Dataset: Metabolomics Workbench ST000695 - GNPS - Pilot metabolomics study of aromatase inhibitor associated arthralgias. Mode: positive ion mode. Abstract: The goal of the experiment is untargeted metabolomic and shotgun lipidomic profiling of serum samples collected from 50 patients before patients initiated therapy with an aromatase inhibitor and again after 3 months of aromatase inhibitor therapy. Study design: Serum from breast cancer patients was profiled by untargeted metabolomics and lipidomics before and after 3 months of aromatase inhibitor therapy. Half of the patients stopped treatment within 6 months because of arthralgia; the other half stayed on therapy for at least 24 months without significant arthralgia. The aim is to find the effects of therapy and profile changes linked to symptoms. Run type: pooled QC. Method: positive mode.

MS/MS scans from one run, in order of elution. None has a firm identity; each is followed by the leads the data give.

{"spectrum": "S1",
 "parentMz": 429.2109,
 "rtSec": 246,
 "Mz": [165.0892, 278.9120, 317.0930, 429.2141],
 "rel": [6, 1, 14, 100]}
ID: The ion is C20H38NaO4S2+. Another ion of the same compound would help confirm this.

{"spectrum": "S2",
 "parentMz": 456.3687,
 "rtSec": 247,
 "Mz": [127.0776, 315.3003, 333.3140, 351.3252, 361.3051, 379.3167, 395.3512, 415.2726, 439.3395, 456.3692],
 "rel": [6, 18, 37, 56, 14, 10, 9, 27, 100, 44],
 "label": ["", "", "C23H41O+", "C23H43O2+", "", "", "C25H47O3+ (loss of CH3NO2)", "", "C26H47O5+ (loss of NH3)", "precursor"]}
ID: Likely formula C26H46O5 ([M+NH4]+, ion C26H50NO5+). This scan alone may not settle the call.
Possible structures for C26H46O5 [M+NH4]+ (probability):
- CCCCCCCCCCCCCCCCCC=C1CC(CO)(COC(C)=O)OC1=O (0.37)
- none of these (0.63)

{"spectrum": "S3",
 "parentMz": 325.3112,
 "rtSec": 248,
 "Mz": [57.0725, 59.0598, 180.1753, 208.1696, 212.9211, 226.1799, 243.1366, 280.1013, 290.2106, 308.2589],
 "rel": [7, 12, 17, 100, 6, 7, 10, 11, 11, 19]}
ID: Tentative composition C21H41O2+. Another ion of the same compound would help confirm this.

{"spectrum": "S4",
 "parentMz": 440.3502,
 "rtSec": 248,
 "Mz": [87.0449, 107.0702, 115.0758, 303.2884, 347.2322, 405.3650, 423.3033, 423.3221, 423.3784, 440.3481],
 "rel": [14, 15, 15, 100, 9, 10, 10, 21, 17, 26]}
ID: By mass alone: 107.0702 C4H11O3+, 87.0449 C4H7O2+. Tentative formulas, best first: C24H46N3O4+ 0.42.

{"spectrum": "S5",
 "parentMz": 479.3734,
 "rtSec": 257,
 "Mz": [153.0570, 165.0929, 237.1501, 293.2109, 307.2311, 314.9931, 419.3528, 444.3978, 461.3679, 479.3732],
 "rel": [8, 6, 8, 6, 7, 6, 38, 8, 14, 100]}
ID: Tentative composition C29H51O5+.

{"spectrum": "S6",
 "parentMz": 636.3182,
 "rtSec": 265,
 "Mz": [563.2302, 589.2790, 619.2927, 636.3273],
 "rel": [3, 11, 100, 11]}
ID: Precursor loses NH3 to 619.2927. Tentative formulas, best first: C24H50N3O16+ 0.13.

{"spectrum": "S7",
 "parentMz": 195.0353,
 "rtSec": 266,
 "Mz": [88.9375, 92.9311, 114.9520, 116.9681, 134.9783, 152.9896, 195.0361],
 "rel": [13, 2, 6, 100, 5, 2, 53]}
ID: Reads as inorganic or metal-containing ion.

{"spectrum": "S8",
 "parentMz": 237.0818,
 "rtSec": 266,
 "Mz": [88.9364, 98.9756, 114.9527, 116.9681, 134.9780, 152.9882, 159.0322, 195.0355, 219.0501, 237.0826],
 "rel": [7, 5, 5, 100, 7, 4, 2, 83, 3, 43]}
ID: Likely calcium adduct ion: CaC8H21O3S+.

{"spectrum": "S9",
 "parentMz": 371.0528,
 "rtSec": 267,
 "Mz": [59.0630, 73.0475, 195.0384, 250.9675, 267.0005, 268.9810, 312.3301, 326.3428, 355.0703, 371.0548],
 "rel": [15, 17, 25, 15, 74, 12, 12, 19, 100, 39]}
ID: Reads as siloxane background ion.

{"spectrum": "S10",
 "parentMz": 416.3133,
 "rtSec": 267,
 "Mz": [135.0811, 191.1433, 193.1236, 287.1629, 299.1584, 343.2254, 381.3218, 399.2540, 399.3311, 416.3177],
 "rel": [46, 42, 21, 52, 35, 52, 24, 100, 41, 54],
 "label": ["C9H11O+", "C13H19O+", "C12H17O2+", "C18H23O3+", "", "C22H31O3+ (loss of C4H11N)", "", "", "", "precursor"]}
ID: Likely formula C26H38O3 ([M+NH4]+, ion C26H42NO3+). Class: Benzene and substituted derivatives.

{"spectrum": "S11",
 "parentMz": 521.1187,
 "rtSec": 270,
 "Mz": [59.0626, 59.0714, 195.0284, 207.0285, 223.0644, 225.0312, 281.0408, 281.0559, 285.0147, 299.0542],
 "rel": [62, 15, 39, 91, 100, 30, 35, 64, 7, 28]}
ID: Reads as siloxane background ion. This scan alone may not settle the call.

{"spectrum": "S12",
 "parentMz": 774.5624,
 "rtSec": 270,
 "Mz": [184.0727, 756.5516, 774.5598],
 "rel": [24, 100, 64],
 "label": ["C5H15NO4P+", "C42H79NO8P+ (loss of H2O)", "precursor"]}
ID: Probably PC 34:2;O, C42H80NO9P, as [M+H]+.

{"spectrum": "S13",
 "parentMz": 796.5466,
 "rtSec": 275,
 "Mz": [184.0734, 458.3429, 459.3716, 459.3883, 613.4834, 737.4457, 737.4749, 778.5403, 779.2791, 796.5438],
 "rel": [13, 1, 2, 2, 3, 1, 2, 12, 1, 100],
 "label": ["C5H15NO4P+", "C25H49NO4P+", "", "", "", "", "C41H70O9P+ (loss of C3H9N)", "C44H77NO8P+ (loss of H2O)", "", "precursor"]}
ID: Likely formula C44H78NO9P ([M+H]+, ion C44H79NO9P+).

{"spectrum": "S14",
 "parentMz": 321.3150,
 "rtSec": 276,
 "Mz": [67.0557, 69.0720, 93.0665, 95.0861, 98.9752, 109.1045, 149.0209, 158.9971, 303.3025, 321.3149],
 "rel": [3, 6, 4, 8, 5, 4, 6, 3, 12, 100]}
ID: Tentative composition C22H41O+.

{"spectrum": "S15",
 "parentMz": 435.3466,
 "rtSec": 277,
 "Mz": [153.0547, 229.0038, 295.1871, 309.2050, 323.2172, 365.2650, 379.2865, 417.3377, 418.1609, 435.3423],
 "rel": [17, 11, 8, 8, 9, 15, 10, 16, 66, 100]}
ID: Precursor loses H2O to 417.3377, C4H8 to 379.2865.

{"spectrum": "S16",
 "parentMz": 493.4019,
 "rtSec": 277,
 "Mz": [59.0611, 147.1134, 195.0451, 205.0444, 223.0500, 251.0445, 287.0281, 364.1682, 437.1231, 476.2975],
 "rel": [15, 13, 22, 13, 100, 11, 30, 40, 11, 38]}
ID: By mass alone: 59.0611 C2H7N2+.

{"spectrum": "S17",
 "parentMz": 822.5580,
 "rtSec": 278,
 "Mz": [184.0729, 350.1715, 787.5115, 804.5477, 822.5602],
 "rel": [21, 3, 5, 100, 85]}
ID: Tentative composition C46H81NO9P+. This scan alone may not settle the call.

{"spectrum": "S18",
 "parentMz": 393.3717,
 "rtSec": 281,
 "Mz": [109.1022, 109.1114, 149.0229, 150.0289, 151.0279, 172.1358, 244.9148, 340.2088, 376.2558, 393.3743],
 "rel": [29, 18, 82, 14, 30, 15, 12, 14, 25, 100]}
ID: By mass alone: 109.1022 C8H13+.

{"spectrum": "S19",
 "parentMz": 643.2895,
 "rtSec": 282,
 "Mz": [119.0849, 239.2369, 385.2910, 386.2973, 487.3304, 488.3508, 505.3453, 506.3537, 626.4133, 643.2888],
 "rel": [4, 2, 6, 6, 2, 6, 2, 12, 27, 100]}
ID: The ion is C33H50NaO7P2+. Another ion of the same compound would help confirm this.

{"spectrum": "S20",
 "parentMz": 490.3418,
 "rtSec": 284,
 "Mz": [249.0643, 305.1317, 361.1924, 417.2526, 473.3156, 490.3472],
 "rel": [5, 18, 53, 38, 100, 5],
 "label": ["", "C17H22O3P+", "C21H30O3P+", "", "C29H46O3P+ (loss of NH3)", "precursor"]}
ID: Tentative composition C29H49NO3P+. Class: Benzene and substituted derivatives.
Possible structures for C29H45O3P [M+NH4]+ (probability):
- bis(2,4-ditert-butylphenyl) methyl phosphite, COP(Oc1ccc(C(C)(C)C)cc1C(C)(C)C)Oc1ccc(C(C)(C)C)cc1C(C)(C)C (0.30)
- CC(C)(C)c1ccc(OP(C)(=O)Oc2ccc(C(C)(C)C)cc2C(C)(C)C)c(C(C)(C)C)c1 (0.11)
- none of these (0.59)

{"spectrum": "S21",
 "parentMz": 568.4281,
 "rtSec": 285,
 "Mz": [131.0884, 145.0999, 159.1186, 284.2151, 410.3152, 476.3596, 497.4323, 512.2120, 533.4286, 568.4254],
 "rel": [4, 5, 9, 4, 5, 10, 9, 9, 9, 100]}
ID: Unknown.

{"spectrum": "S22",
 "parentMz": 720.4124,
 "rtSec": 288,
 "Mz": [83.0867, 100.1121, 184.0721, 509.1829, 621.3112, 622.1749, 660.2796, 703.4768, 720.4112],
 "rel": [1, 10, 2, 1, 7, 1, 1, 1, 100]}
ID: By mass alone: 100.1121 C6H14N+, 83.0867 C6H11+.

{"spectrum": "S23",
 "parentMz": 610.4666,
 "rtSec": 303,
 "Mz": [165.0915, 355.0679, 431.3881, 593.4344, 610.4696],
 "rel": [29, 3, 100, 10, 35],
 "label": ["C10H13O2+", "", "C29H51O2+", "", "precursor"]}
ID: [M+NH4]+ of C35H60O7; a weak lead is Cc1c(C)c2c(c(C)c1OC1OC(CO)C(O)C(O)C1O)CCC(C)(CCCC(C)CCCC(C)CCCC(C)C)O2 or something close to it. Class: Prenol lipids.
Possible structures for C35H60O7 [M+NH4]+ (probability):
- Cc1c(C)c2c(c(C)c1OC1OC(CO)C(O)C(O)C1O)CCC(C)(CCCC(C)CCCC(C)CCCC(C)C)O2 (0.68)
- Cc1c(C)c2c(c(C)c1OC1OC(C(O)CO)C(O)C1O)CCC(C)(CCCC(C)CCCC(C)CCCC(C)C)O2 (0.05)
- none of these (0.27)

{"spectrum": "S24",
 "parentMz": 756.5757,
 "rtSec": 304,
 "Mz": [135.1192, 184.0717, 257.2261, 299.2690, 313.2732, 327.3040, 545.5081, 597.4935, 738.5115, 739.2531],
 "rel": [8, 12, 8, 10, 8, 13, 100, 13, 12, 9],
 "label": ["", "", "C19H29+", "", "C19H37O3+", "C24H39+", "C40H65+", "", "", ""]}
ID: Tentative composition C46H78NO7+.

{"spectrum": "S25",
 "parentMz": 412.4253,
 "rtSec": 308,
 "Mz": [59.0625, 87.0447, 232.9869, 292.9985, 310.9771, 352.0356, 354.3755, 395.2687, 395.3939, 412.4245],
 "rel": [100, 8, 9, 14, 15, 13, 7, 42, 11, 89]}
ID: By mass alone: 87.0447 C4H7O2+.

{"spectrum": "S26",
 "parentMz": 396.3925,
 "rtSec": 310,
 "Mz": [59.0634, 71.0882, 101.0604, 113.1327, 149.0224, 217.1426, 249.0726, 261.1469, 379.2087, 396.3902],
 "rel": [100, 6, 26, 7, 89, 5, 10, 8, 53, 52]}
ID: By mass alone: 113.1327 C8H17+, 101.0604 C5H9O2+.

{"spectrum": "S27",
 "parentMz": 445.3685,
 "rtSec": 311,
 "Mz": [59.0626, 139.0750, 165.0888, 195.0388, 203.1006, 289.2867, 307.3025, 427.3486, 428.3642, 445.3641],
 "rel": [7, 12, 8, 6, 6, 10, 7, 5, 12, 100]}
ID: Not annotated.

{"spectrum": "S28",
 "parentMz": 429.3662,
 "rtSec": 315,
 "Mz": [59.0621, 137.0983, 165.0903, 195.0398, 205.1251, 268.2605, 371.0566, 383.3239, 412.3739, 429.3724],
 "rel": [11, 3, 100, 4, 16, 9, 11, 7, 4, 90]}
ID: Tentative formulas, best first: C24H49N2O4+ 0.26.

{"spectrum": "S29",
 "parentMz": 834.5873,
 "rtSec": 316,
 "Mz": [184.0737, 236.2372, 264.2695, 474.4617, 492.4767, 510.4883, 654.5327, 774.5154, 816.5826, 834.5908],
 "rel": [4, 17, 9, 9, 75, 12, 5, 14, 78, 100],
 "label": ["", "C16H30N+", "C18H34N+", "", "C32H62NO2+", "C32H64NO3+", "C38H72NO7+", "C41H74O13+•", "C44H82NO12+ (loss of H2O)", "precursor"]}
ID: Tentatively the lipid Hex2Cer 32:1;O2 (C44H83NO13, [M+H]+).

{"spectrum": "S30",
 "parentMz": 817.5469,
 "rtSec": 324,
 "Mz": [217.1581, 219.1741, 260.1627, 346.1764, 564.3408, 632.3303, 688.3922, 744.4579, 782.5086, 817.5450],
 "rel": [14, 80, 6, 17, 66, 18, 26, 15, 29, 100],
 "label": ["C15H21O+", "C15H23O+", "", "C18H24N3O4+", "C33H46N3O5+", "C36H46N3O7+", "C40H54N3O7+", "C44H62N3O7+ (loss of C4H11N)", "C48H68N3O6+ (loss of H2O + NH3)", "precursor"]}
ID: Likely formula C48H69N3O7 ([M+NH4]+, ion C48H73N4O7+). Class: Benzene and substituted derivatives.
Possible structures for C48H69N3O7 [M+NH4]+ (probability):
- CC(C)(C)c1cc(Cn2c(=O)n(Cc3cc(C(C)(C)C)c(O)c(C(C)(C)C)c3)c(=O)n(C(O)c3cc(C(C)(C)C)c(O)c(C(C)(C)C)c3)c2=O)cc(C(C)(C)C)c1O (in silico) (0.12)
- CC(C)(C)c1cc(Cn2c(=O)n(Cc3cc(C(C)(C)C)c(O)c(C(C)(C)C)c3)c(=O)n(Cc3cc(C(C)(C)C)c(O)c(C(C)(C)CO)c3)c2=O)cc(C(C)(C)C)c1O (in silico) (0.04)
- none of these (0.84)

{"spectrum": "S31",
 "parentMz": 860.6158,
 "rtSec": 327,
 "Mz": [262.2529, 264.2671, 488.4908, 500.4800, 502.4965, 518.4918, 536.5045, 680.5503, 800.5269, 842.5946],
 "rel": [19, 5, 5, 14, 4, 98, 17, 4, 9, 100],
 "label": ["C18H32N+", "C18H34N+", "", "", "C34H64NO+", "C34H64NO2+", "C34H66NO3+", "", "", "C46H84NO12+ (loss of H2O)"]}
ID: Tentatively the lipid Hex2Cer 34:2;O2 (C46H85NO13, [M+H]+).

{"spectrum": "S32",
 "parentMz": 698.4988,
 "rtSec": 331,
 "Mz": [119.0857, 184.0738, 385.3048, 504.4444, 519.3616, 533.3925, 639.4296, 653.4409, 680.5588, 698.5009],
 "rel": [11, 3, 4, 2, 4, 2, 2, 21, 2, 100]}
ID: Precursor loses C2H7N to 653.4409. By mass alone: 119.0857 C9H11+.

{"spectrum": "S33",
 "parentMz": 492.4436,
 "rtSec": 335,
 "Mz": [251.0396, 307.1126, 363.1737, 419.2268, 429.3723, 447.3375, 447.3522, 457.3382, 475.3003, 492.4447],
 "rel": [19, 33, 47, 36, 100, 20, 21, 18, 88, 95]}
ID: Not annotated.

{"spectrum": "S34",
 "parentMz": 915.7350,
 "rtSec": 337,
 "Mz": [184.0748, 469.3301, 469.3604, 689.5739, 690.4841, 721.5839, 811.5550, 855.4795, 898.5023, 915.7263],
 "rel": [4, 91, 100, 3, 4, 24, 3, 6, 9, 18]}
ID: Tentative composition C58H100NaO6+. Another ion of the same compound would help confirm this.
